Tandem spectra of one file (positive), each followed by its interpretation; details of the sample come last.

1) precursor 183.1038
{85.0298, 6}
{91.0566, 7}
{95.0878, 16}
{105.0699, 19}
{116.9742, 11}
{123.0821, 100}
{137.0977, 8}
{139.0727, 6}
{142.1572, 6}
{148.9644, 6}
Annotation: Fragments with one fitting formula: 137.0977 C9H13O+, 105.0699 C8H9+, 85.0298 C4H5O2+. No confident formula. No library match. Retention 632 s.

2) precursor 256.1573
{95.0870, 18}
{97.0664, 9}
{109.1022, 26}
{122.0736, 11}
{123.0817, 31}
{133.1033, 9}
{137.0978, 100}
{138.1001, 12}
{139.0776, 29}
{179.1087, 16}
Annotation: Fragments with one fitting formula: 109.1022 C8H13+, 95.0870 C7H11+. No confident formula. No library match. Retention 659 s.

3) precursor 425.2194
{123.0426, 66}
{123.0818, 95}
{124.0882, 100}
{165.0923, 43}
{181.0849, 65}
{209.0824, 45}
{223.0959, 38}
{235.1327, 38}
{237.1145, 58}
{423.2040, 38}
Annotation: Formula candidates: C23H29N4O4+, score 0.21. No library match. Retention 636 s.

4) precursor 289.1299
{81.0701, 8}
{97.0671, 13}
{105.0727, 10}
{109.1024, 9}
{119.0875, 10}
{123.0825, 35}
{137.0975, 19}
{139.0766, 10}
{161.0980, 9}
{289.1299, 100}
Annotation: Fragments with one fitting formula: 137.0975 C9H13O+, 109.1024 C8H13+, 81.0701 C6H9+. No confident formula. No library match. Retention 632 s.

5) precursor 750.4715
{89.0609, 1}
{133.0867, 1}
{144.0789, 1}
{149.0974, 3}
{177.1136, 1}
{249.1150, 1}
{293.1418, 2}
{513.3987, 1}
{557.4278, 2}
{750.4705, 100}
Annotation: Fragments with one fitting formula: 149.0974 C10H13O+, 89.0609 C4H9O2+. No confident formula. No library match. Retention 620 s.

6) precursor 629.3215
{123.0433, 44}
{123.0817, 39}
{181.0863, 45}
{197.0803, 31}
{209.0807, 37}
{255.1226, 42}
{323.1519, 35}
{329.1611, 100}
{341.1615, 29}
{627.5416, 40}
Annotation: No confident formula. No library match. Retention 649 s.

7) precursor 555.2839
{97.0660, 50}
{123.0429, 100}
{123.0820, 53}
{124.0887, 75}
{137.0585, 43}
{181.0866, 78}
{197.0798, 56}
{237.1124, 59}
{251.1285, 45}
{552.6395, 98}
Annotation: Fragments with one fitting formula: 97.0660 C6H9O+. No confident formula. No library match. Retention 645 s.

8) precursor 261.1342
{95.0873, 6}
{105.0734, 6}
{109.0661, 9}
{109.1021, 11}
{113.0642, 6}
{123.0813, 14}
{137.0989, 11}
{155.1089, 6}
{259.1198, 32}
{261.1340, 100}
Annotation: Tentative composition C12H21O6+. Retention 627 s.

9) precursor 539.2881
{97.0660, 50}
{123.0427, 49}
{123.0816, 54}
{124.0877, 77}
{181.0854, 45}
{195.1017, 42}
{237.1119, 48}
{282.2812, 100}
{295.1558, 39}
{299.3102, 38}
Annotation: Fragments with one fitting formula: 97.0660 C6H9O+. No confident formula. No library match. Retention 653 s.

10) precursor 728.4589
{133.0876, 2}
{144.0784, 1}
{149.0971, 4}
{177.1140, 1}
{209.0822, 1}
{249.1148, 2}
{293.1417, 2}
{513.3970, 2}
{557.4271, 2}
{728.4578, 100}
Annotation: Fragments with one fitting formula: 149.0971 C10H13O+. Formula candidates: C38H66NO12+, score 0.20. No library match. Retention 620 s.

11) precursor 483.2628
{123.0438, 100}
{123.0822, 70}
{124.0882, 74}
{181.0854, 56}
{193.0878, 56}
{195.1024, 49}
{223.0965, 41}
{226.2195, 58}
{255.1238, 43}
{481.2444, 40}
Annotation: No confident formula. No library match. Retention 625 s.

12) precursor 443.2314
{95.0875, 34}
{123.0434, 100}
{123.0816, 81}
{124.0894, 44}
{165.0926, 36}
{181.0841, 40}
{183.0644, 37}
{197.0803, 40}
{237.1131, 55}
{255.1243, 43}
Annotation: No confident formula. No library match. Retention 641 s.

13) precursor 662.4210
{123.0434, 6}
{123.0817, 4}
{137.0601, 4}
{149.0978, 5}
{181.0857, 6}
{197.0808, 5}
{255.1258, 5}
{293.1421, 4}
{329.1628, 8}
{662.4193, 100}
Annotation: Formula candidates: C37H61NO7P+, score 0.08. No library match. Retention 624 s.

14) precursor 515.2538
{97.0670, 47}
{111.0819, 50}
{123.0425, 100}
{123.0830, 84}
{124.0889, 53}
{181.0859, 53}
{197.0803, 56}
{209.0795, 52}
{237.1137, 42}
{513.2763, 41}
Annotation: Fragments with one fitting formula: 111.0819 C7H11O+. No confident formula. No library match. Retention 644 s.

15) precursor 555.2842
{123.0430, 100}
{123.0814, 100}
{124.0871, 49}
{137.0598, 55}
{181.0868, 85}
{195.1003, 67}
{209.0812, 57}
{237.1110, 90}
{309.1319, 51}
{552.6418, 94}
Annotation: No confident formula. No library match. Retention 643 s.

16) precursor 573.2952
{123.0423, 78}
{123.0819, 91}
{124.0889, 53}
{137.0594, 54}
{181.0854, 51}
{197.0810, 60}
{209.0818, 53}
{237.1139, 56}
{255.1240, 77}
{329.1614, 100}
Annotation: No confident formula. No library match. Retention 645 s.

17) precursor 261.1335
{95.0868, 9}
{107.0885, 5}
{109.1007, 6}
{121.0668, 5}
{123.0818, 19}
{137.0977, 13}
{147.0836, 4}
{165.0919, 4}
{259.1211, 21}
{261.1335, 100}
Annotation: Fragments with one fitting formula: 137.0977 C9H13O+, 95.0868 C7H11+. Formula candidates: C13H17N4O2+, score 0.30. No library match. Retention 631 s.

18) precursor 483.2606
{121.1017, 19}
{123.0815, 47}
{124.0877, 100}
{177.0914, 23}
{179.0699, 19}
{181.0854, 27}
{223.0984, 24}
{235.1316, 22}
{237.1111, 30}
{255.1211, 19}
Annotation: Fragments with one fitting formula: 121.1017 C9H13+. Formula candidates: C25H39O9+, score 0.23. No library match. Retention 660 s.

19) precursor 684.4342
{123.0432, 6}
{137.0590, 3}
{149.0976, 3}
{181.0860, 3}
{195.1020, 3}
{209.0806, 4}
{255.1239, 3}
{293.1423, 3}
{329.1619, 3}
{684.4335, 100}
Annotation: No confident formula. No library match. Retention 623 s.

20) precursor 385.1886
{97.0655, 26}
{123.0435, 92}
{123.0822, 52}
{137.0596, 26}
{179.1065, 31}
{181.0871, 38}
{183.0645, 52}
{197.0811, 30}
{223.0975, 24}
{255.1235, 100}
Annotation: No confident formula. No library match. Retention 628 s.

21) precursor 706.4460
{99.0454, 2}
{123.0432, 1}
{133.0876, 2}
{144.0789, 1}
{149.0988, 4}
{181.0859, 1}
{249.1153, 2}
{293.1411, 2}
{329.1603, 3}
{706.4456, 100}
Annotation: Fragments with one fitting formula: 99.0454 C5H7O2+. No confident formula. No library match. Retention 621 s.

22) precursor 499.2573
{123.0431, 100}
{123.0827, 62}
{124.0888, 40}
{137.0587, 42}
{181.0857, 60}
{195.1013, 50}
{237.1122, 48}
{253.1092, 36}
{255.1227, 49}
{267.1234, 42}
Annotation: Tentative composition C23H40NaO10+. Retention 637 s.
Assigned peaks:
- 267.1234: C14H19O5+
- 253.1092: C13H17O5+
- 237.1122: C13H17O4+
- 195.1013: C11H15O3+
- 181.0857: C10H13O3+

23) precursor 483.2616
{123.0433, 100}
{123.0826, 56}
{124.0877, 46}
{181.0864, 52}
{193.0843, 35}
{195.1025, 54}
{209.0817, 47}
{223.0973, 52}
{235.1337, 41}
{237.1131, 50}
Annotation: No confident formula. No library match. Retention 627 s.

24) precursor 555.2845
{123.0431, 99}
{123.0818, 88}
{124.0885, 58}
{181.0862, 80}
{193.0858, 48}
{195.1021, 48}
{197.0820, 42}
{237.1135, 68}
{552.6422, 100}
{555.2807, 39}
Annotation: No confident formula. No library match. Retention 639 s.

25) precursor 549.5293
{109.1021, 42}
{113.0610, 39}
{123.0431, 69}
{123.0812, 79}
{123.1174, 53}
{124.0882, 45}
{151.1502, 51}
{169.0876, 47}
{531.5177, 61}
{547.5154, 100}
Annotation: Mass differences fit H2O to 531.5177. Fragments with one fitting formula: 123.1174 C9H15+, 113.0610 C6H9O2+, 109.1021 C8H13+. No confident formula. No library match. Retention 657 s.

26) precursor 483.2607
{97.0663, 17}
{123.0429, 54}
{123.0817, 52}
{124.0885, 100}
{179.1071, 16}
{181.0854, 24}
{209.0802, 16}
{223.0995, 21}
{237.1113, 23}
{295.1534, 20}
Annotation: Fragments with one fitting formula: 97.0663 C6H9O+. Formula candidates: C25H39O9+, score 0.35. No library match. Retention 661 s.

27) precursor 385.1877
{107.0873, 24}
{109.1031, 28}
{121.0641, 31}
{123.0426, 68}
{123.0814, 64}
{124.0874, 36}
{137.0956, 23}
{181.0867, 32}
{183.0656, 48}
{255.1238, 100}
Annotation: No confident formula. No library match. Retention 661 s.

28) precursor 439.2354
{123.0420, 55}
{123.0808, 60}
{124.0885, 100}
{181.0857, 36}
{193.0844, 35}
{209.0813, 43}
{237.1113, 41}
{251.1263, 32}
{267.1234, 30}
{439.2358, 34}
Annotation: No confident formula. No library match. Retention 648 s.

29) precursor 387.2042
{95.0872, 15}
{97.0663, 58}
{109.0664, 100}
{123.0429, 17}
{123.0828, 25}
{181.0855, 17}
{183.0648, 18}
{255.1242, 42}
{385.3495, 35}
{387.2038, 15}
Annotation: No confident formula. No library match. Retention 640 s.

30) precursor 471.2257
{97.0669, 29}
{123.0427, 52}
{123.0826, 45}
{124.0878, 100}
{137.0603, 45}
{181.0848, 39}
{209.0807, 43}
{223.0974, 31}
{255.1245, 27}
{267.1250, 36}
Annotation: No confident formula. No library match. Retention 650 s.

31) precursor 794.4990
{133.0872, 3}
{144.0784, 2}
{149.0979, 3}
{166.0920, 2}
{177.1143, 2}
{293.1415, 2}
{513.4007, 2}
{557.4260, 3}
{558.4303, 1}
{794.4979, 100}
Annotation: No confident formula. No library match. Retention 617 s.

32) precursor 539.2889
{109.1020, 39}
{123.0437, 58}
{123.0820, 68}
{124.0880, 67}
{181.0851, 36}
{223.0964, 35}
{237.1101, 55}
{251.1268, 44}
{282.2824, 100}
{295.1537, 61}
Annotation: Fragments with one fitting formula: 109.1020 C8H13+. No confident formula. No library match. Retention 652 s.

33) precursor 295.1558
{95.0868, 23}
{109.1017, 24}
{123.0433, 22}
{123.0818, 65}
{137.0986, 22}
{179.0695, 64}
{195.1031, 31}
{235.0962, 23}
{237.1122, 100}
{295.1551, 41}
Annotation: Fragments with one fitting formula: 109.1017 C8H13+, 95.0868 C7H11+. Formula candidates: C16H23O5+, score 0.17. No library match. Retention 628 s.

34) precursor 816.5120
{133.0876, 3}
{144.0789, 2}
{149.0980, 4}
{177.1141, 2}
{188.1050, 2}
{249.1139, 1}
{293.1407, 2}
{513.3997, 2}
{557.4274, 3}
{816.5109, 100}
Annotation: No confident formula. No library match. Retention 615 s.

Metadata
Organism: Homo sapiens
Mass spectrometer: maXis
Material: feces (swab extract)
Extract: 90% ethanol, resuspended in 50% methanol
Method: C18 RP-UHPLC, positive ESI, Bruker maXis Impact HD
Dataset: feeding study
